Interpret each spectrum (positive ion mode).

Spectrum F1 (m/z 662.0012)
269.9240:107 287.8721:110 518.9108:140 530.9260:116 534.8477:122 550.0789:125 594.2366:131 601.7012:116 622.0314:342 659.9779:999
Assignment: Likely inorganic or metal-containing ion. Estimated probability 0.65. Retention 2.0 min.

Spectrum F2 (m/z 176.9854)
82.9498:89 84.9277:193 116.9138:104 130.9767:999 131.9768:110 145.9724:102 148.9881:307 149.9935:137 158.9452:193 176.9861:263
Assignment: Likely inorganic or metal-containing ion. Estimated probability 0.65. Retention 2.1 min.

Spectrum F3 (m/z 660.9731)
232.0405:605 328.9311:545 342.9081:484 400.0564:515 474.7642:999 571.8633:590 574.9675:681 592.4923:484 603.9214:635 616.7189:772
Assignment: Likely inorganic or metal-containing ion. Estimated probability 0.65. Retention 2.2 min.

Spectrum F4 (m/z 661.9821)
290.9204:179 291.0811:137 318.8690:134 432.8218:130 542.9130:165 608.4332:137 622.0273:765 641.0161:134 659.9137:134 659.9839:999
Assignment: Likely inorganic or metal-containing ion. Estimated probability 0.65. Retention 2.3 min.

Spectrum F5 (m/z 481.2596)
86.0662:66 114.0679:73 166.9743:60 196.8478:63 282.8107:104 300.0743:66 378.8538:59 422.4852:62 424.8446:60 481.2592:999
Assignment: Tentative composition C27H38NaO6+. This ion alone may not settle the call. Retention 2.5 min.

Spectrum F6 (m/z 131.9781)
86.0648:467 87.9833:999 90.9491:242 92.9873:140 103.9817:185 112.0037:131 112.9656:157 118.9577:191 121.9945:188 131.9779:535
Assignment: Likely inorganic or metal-containing ion. A better scan would help confirm this. Estimated probability 0.78. Retention 2.6 min.

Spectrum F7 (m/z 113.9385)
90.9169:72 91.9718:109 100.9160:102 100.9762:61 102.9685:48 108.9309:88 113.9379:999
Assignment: Likely inorganic or metal-containing ion. Estimated probability 0.65. Retention 2.8 min.

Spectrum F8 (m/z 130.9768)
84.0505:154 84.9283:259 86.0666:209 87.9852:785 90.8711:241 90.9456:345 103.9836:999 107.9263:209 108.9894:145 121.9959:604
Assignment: Likely inorganic or metal-containing ion. Estimated probability 0.80. Retention 2.8 min.

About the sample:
Acquired on: maXis
Run type: blank
Title: 20200205 FecalKit LCMS Evaluation
Accession: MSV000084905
